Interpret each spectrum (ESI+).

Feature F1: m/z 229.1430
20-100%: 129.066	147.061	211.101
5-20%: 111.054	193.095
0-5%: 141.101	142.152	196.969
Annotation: Composition C12H21O4+; not identified further. A better scan would help confirm this. Some main peaks are unassigned, so the spectrum may be mixed. RT 477 s.

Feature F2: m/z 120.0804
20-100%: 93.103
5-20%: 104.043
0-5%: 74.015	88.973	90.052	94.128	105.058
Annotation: Ion formula probably C8H10N+. A better scan would help confirm this. Some main peaks are unassigned, so the spectrum may be mixed. RT 476 s.

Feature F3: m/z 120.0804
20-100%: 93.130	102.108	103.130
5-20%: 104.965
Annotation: Ion formula probably C8H10N+. A better scan would help confirm this. Some main peaks are unassigned, so the spectrum may be mixed. RT 474 s.

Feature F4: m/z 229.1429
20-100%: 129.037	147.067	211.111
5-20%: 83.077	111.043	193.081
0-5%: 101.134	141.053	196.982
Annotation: Composition C12H21O4+; not identified further. A better scan would help confirm this. Some main peaks are unassigned, so the spectrum may be mixed. RT 473 s.

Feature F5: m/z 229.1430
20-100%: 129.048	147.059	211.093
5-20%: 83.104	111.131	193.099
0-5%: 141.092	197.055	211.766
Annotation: Ion formula probably C12H21O4+. A better scan would help confirm this. Some main peaks are unassigned, so the spectrum may be mixed. RT 478 s.

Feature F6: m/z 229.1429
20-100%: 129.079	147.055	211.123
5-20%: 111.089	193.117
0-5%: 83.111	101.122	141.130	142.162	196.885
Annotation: Ion formula probably C12H21O4+. A better scan would help confirm this. Some main peaks are unassigned, so the spectrum may be mixed. RT 476 s.

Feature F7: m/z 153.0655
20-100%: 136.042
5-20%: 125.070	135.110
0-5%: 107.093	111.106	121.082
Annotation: [M+H]+ of C7H8N2O2; best candidate, uncertain: N1-Methyl-4-pyridone-3-carboxamide, Cn1ccc(=O)c(C(N)=O)c1. RT 475 s.

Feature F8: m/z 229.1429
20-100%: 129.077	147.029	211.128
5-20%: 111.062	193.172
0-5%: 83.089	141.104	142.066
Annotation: Composition C12H21O4+; not identified further. A better scan would help confirm this. Some main peaks are unassigned, so the spectrum may be mixed. RT 475 s.

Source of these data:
Organism or sample type: Homo sapiens
MS platform: LTQ Orbitrap Velos (Thermo Scientific)
Material: maternal plasma
Project: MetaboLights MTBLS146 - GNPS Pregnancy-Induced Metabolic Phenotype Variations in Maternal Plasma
